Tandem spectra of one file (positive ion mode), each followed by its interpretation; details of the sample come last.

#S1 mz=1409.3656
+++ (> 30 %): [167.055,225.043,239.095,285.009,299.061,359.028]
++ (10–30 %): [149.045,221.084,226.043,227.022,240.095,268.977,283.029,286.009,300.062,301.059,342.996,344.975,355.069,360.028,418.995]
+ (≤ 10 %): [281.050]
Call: Likely siloxane background ion. Retention time: 3961 s.

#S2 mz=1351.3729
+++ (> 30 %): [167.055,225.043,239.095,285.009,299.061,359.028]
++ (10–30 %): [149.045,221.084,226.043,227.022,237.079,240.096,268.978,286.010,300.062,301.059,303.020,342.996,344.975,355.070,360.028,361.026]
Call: Likely siloxane background ion. Retention time: 3956 s.

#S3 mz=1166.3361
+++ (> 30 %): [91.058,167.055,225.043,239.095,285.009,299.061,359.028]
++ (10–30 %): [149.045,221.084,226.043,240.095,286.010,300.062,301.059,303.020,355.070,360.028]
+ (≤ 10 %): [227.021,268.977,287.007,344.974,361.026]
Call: Likely siloxane background ion. Retention time: 3968 s.

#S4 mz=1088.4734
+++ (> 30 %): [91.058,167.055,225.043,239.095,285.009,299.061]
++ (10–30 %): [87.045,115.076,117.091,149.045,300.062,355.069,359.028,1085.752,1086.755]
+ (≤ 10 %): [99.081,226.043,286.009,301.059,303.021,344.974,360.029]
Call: Low-mass fragments fit 87.045 C4H7O2+. No formula scored well. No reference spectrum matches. Retention time: 3954 s.

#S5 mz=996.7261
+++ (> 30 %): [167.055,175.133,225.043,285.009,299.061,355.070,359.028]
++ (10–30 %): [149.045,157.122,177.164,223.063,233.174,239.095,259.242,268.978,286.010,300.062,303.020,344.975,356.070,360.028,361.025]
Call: Likely siloxane background ion. Retention time: 3962 s.

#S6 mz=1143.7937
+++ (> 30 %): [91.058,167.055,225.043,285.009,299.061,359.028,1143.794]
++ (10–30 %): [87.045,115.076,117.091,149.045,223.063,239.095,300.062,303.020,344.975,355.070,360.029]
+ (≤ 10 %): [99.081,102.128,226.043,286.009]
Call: Likely siloxane background ion. Retention time: 3964 s.

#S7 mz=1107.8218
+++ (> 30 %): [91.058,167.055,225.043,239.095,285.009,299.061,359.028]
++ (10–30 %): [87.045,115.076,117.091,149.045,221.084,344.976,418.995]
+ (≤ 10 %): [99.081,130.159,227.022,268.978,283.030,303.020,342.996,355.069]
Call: Low-mass fragments fit 130.159 C8H20N+, 87.045 C4H7O2+. No formula scored well. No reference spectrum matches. Retention time: 3959 s.

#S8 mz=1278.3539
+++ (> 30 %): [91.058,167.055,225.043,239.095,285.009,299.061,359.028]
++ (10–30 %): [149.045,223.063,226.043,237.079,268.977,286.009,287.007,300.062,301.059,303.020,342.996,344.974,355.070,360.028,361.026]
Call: Likely siloxane background ion. Retention time: 3946 s.

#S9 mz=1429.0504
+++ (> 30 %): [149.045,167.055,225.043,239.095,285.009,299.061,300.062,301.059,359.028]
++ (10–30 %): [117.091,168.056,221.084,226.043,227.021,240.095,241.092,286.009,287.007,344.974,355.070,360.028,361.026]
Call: Likely siloxane background ion. Retention time: 3960 s.

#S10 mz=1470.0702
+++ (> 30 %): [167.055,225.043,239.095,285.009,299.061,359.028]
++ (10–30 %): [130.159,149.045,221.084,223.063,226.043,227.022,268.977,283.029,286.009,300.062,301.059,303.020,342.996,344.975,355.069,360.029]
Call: Likely siloxane background ion. Retention time: 3945 s.

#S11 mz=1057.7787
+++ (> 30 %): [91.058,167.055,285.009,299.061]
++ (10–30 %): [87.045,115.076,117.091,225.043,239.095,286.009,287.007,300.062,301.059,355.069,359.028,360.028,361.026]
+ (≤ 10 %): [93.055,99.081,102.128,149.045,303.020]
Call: Low-mass fragments fit 102.128 C6H16N+, 93.055 C3H9O3+, 87.045 C4H7O2+. No formula scored well. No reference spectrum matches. Retention time: 3957 s.

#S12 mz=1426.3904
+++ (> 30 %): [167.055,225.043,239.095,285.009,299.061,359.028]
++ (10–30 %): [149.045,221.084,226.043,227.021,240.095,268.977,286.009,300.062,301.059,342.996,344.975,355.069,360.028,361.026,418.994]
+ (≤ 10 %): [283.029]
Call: Likely siloxane background ion. Retention time: 3944 s.

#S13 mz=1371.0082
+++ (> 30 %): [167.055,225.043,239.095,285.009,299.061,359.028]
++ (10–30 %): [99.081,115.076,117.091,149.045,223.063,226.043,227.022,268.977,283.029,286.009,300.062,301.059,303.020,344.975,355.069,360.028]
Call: Likely siloxane background ion. Retention time: 3958 s.

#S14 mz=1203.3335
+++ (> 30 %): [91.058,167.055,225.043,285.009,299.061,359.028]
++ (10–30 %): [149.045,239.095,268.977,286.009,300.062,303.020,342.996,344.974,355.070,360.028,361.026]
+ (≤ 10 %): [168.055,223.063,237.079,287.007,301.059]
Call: Likely siloxane background ion. Retention time: 3944 s.

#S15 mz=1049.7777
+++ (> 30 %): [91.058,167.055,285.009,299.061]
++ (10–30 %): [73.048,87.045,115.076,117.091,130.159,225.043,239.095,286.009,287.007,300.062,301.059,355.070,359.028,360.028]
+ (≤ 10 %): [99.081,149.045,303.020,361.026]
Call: Low-mass fragments fit 130.159 C8H20N+, 87.045 C4H7O2+. No formula scored well. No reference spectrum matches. Retention time: 3965 s.

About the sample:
Sample origin: Theonella swinhoei
MS platform: Q Exactive
Strain: yellow chemotype
Study: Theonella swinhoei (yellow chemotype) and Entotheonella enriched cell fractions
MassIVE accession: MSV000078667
